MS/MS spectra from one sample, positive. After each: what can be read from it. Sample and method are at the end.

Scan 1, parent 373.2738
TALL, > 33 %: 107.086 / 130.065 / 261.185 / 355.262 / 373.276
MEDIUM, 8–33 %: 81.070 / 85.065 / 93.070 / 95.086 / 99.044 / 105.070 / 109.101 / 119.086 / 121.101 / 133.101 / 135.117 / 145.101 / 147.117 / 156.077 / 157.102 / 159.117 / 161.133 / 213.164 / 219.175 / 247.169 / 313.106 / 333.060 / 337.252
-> Fragments with one fitting formula: 161.133 C12H17+, 130.065 C9H8N+, 107.086 C8H11+. No formula scored well. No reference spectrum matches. It comes off at 223 s.

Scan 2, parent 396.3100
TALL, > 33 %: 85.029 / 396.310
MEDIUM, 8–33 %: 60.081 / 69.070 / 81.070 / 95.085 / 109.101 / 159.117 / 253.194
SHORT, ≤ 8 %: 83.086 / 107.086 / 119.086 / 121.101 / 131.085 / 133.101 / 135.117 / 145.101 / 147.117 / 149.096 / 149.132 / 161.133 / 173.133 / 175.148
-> Fragments: 85.029 C4H5O2+, 60.081 C3H10N+. Tentative composition C23H42NO4+. It comes off at 355 s.

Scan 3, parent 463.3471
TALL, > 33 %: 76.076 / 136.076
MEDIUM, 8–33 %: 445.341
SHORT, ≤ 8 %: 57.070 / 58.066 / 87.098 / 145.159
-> Fragments with one fitting formula: 145.159 C9H21O+, 136.076 C8H10NO+, 76.076 C3H10NO+. No formula scored well. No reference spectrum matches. It comes off at 410 s.

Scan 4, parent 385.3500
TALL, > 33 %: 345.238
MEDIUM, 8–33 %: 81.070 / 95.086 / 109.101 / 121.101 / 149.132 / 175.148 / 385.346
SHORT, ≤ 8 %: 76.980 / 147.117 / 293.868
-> Fragments with one fitting formula: 121.101 C9H13+, 95.086 C7H11+, 81.070 C6H9+. No formula scored well. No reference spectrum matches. It comes off at 419 s.

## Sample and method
Source: Mus musculus
Acquired on: Q Exactive
Preparation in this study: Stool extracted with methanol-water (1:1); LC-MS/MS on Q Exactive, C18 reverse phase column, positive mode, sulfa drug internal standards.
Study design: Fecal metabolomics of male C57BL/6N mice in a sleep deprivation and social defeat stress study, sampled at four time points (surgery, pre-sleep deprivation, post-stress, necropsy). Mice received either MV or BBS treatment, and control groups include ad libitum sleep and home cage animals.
Material: stool
Treatment: MV
Sleep: sleep deprivation
Latitude and longitude as deposited: 42.06 N, 87.67 W
Time: necropsy
Extract: methanol-water (1:1)
Strain: C57BL/6N
Method: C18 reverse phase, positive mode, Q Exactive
Title: ONR Primary - Stool
MassIVE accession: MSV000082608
